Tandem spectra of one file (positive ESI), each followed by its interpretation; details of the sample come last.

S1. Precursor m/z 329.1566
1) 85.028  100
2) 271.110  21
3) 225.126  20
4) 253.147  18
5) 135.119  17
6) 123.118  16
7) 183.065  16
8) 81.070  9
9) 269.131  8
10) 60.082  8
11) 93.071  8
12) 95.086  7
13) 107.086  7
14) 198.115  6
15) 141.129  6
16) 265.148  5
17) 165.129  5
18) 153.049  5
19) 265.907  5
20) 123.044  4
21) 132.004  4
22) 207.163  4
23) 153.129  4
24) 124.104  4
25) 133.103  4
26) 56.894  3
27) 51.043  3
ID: Tentative composition C14H26NaO7+. The call may need more than this one scan. Retention 2.7 min.

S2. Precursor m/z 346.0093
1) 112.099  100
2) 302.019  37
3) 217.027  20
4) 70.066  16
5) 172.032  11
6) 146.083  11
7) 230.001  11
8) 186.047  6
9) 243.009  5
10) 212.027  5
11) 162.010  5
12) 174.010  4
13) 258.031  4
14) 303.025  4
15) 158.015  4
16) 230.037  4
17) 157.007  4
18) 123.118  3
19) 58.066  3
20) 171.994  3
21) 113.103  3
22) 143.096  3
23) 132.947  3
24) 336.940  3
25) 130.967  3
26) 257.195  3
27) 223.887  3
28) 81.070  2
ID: Precursor loses CO2 to 302.019. By mass alone: 70.066 C4H8N+. Retention 2.8 min.

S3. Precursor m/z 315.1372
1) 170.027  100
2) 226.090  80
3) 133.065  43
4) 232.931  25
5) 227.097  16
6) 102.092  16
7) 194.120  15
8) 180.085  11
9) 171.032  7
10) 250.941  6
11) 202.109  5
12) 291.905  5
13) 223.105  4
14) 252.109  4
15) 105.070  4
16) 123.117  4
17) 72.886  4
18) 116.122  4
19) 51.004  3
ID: Formula candidates: C14H23N2O4S+, score 0.27. Retention 2.6 min.

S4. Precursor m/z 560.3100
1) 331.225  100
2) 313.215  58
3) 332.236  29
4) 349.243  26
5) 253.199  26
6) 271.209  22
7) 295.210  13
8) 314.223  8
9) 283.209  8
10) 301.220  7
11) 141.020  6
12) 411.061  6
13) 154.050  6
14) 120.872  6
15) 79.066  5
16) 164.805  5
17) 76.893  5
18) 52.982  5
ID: Tentative composition C27H46NO11+. A better scan would help confirm this. Retention 2.9 min.

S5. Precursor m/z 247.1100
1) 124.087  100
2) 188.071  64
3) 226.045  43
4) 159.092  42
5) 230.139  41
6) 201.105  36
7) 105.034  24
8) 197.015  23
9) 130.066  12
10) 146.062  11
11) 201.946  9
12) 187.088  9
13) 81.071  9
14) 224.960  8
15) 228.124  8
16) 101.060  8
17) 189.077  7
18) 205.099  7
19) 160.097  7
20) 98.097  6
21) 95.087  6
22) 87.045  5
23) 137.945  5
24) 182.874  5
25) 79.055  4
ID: Precursor loses CH2O2 to 201.105. By mass alone: 101.060 C5H9O2+, 98.097 C6H12N+, 87.045 C4H7O2+, 81.071 C6H9+. Retention 2.4 min.

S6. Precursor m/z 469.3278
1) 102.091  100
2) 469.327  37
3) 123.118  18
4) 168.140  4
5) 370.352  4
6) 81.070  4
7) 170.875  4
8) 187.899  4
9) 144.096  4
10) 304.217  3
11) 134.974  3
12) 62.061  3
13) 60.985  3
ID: Tentative composition C28H46NaO4+. Another ion of the same compound would help confirm this. Much of the strong signal is not assigned to this ion. Retention 2.7 min.

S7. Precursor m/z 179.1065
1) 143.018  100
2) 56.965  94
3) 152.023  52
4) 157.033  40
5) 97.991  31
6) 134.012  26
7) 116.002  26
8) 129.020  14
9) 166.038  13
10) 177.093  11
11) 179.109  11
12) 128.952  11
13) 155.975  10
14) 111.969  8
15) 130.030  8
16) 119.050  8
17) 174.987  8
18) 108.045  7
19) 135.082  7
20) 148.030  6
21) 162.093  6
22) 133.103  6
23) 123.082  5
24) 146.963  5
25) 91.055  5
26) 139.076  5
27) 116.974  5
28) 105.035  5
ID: Tentative composition C11H15O2+. Much of the strong signal is not assigned to this ion. Retention 2.4 min.

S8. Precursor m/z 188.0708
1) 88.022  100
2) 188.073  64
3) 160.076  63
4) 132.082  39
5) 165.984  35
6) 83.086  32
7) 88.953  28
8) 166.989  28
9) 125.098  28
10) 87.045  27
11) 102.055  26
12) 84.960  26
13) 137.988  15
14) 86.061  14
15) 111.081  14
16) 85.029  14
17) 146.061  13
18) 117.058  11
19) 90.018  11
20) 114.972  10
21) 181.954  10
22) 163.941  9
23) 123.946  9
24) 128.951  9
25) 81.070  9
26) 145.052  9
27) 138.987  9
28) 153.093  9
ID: Precursor loses CO to 160.076, C2H2O to 146.061. By mass alone: 111.081 C7H11O+. Retention 2.4 min.

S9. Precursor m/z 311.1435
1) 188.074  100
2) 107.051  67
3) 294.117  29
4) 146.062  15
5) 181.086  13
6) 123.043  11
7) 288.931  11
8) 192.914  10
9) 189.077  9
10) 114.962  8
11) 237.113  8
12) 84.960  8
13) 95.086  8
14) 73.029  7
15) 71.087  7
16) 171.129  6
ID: Precursor loses NH3 to 294.117. By mass alone: 95.086 C7H11+. Retention 2.5 min.

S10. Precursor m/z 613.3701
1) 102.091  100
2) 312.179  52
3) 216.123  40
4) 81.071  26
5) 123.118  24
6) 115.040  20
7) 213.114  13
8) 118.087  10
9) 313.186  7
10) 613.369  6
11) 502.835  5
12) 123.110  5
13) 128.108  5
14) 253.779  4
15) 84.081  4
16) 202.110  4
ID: By mass alone: 118.087 C5H12NO2+, 81.071 C6H9+. Retention 3.1 min.

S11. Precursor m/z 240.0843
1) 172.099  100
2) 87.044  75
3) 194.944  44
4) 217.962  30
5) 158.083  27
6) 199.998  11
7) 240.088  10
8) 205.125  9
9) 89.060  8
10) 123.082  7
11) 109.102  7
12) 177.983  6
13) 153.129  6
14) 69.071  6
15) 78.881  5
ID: By mass alone: 89.060 C4H9O2+, 87.044 C4H7O2+, 69.071 C5H9+. Retention 2.9 min.

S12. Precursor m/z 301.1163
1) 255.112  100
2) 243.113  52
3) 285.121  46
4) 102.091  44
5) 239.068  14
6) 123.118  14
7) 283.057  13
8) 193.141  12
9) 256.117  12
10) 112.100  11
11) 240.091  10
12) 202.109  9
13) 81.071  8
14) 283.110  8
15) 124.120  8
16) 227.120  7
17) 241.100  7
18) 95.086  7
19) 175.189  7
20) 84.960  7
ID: Precursor loses CH2O2 to 255.112. By mass alone: 95.086 C7H11+, 81.071 C6H9+. Retention 2.4 min.

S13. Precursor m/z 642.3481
1) 412.284  100 C26H38NO3+
2) 337.252  45 C24H33O+
3) 333.068  39
4) 319.241  31 C24H31+
5) 430.293  29 C26H40NO4+
6) 413.288  27
7) 76.039  26 C2H6NO2+
8) 209.132  22 C16H17+
9) 227.146  14
10) 338.261  14 C24H34O+•
11) 199.151  13
12) 158.083  13
13) 431.305  12
14) 213.165  8
15) 159.118  7
16) 320.247  6
17) 448.308  6 C26H42NO5+
18) 185.135  5
19) 133.103  4
20) 81.071  4
21) 171.120  4
22) 227.181  4
23) 189.128  4
24) 618.827  4
25) 161.135  3
26) 328.139  3
27) 52.989  3
28) 70.069  3
ID: [M+H]+ of C32H51NO12; a weak lead is CC(CCC(=O)NCC(=O)O)C1CCC2C3C(O)CC4CC(OC5OC(C(=O)O)C(O)C(O)C5O)CCC4(C)C3CC(O)C12C or something close to it. Estimated probability 0.52. Retention 2.9 min.
Candidates for C32H51NO12 [M+H]+, with the chance of each: CC(CCC(=O)NCC(=O)O)C1CCC2C3C(O)CC4CC(OC5OC(C(=O)O)C(O)C(O)C5O)CCC4(C)C3CC(O)C12C: 0.09; CC(CCC(=O)NCC(=O)O)C1CCC2C3CCC4CC(OC5OC(C(=O)O)C(O)C(O)C5O)CC(O)C4(C)C3CC(O)C12C: 0.04; CC(CCC(=O)NCC(=O)O)C1CCC2C3C(O)CC4CC(O)CCC4(C)C3CC(OC3OC(C(=O)O)C(O)C(O)C3O)C12C (in silico): 0.03; none of these: 0.84

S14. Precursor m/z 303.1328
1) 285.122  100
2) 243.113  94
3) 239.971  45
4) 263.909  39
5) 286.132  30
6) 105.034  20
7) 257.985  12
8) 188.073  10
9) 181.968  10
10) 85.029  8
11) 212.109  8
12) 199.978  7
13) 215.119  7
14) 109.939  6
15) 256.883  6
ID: Precursor loses H2O to 285.122, C2H4O2 to 243.113. By mass alone: 85.029 C4H5O2+. Retention 2.4 min.

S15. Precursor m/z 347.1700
1) 135.117  100 C10H15+
2) 153.127  75 C10H17O+
3) 107.085  44 C8H11+
4) 141.018  36 C6H5O4+
5) 93.070  22 C7H9+
6) 136.120  13
7) 95.085  11 C7H11+
8) 81.071  9 C6H9+
9) 154.133  7
10) 171.140  6
11) 303.026  5
12) 265.146  4
13) 247.136  3
14) 311.152  3
15) 142.023  3
16) 159.030  3
17) 89.060  2
18) 112.100  2
19) 95.013  2
20) 108.089  2
ID: Likely formula C16H26O8 ([M+H]+, ion C16H27O8+). Estimated probability 0.85. Retention 2.6 min.

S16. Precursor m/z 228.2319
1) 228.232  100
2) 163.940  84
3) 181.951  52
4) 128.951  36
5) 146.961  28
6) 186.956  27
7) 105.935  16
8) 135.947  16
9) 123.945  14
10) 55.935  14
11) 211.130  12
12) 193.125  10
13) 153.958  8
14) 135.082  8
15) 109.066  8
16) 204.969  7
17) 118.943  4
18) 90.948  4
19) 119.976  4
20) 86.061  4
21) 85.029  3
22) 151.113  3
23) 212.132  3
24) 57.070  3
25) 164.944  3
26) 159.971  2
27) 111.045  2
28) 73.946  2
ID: Likely inorganic or metal-containing ion. Estimated probability 0.80. Retention 3.1 min.

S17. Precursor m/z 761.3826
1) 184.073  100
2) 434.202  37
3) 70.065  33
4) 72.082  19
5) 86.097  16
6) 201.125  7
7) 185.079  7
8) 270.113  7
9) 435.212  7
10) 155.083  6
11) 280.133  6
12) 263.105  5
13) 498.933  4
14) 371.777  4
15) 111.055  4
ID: By mass alone: 86.097 C5H12N+, 72.082 C4H10N+, 70.065 C4H8N+. Retention 2.6 min.

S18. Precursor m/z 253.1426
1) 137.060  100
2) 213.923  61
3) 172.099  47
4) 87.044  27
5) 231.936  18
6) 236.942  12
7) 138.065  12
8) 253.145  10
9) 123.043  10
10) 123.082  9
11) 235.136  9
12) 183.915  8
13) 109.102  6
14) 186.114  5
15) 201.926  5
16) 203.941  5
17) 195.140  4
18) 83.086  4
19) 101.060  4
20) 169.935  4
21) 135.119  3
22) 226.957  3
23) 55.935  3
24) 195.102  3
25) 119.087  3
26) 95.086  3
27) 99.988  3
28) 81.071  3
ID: Tentative composition C14H21O4+. The call may need more than this one scan. Much of the strong signal is not assigned to this ion. Retention 2.9 min.

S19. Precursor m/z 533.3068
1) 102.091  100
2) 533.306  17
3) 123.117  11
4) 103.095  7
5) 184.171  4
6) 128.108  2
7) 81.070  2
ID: Formula candidates: C25H45N2O10+, score 0.10. By mass alone: 123.117 C9H15+. Retention 2.6 min.

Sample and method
Sample origin: Homo sapiens
Acquired on: Q Exactive
Preparation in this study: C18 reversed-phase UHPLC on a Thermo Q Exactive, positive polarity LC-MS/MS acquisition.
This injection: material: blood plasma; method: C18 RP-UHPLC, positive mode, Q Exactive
Title: ONR HumanStudy
Repository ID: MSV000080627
